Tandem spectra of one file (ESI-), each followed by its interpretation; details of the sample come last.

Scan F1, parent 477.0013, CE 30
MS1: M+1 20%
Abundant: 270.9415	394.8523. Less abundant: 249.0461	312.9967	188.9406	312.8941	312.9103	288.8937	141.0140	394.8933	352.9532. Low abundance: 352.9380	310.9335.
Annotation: Reads as inorganic or metal-containing ion. A better scan would help confirm this. Retention time: 6.1 min.

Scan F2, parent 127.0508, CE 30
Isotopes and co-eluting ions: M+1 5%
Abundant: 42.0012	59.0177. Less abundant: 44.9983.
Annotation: The ion is C5H7N2O2-. A better scan would help confirm this. Some main peaks are unassigned, so the spectrum may be mixed. Retention time: 6.1 min.

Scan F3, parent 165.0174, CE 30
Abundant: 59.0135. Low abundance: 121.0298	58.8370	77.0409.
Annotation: C8H5O4-; most likely C8H6O4 as [M-H]-. No structure assigned. The spectrum may be mixed. Retention time: 6.1 min.

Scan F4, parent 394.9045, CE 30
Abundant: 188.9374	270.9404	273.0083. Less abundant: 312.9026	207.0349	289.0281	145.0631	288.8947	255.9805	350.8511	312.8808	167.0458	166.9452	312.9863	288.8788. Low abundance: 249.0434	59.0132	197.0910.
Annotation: Reads as inorganic or metal-containing ion. A better scan would help confirm this. The spectrum may be mixed. Retention time: 6.1 min.

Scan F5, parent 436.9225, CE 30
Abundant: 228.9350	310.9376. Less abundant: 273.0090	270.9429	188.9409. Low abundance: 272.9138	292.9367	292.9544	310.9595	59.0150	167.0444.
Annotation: Reads as inorganic or metal-containing ion. The spectrum may be mixed. Retention time: 6.1 min.

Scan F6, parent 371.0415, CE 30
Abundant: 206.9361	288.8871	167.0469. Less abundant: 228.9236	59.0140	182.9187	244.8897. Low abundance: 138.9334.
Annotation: Reads as inorganic or metal-containing ion. Retention time: 6.1 min.

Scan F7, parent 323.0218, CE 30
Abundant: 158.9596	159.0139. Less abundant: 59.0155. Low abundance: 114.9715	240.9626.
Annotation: Ranked ion formulas (unconfirmed): C9H13N2O7P2- (84% of fragment height). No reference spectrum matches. Retention time: 6.1 min.

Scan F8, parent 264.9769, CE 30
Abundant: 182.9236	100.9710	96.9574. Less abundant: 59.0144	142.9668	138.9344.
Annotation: Reads as inorganic or metal-containing ion. The spectrum may be mixed. Retention time: 6.1 min.

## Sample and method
Instrument: ABI Sciex 6600 TripleTOF
Method: HILIC, negative mode
Run type: pooled QC
Run details: material: Holobiont; chromatography: HILIC; ACQUITY UPLC BEH Amide (100 x 2.1mm,1.7um); sample source: holobiont
Project: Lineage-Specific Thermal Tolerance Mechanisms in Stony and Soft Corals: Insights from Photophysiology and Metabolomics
